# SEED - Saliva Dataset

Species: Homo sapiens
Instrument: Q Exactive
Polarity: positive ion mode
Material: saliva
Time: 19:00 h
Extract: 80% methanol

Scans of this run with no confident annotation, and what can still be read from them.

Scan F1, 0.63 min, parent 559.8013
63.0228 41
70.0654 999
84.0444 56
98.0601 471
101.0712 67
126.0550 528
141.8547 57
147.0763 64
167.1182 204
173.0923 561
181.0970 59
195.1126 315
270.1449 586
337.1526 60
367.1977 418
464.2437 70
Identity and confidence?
Fragments with one fitting formula: 173.0923 C7H13N2O3+, 167.1182 C9H15N2O+, 147.0763 C5H11N2O3+, 126.0550 C6H8NO2+, 101.0712 C4H9N2O+, 98.0601 C5H8NO+, 84.0444 C4H6NO+, 70.0654 C4H8N+. Possible markers: 70.0654 (proline immonium). Formula: undetermined. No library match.

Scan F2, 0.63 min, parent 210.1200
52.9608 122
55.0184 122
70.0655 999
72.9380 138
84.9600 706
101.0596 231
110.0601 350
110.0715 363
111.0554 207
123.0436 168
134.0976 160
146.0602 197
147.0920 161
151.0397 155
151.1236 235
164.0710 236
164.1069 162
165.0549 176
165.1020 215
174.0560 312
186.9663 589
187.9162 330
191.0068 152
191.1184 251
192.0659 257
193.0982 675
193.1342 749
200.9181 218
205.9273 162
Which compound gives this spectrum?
Fragments with one fitting formula: 151.1236 C9H15N2+, 101.0596 C5H9O2+, 70.0655 C4H8N+, 55.0184 C3H3O+. Possible markers: 70.0655 (proline immonium). Formula: undetermined. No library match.

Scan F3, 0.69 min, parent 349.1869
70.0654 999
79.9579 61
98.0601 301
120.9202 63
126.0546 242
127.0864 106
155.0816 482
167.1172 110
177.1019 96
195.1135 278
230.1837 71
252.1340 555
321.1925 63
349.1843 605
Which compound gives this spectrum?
Candidate ion formulas, none certain: C17H25N4O4+ (score 0.72, explains 87%). Top candidate: [M+H]+ of C17H24N4O4. If C17H25N4O4+: fragment formulas: 321.1925 C16H25N4O3+, 252.1340 C12H18N3O3+, 195.1135 C10H15N2O2+, 177.1019 C10H13N2O+, 167.1172 C9H15N2O+, 155.0816 C7H11N2O2+, 127.0864 C6H11N2O+, 126.0546 C6H8NO2+, 98.0601 C5H8NO+, 70.0654 C4H8N+. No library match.
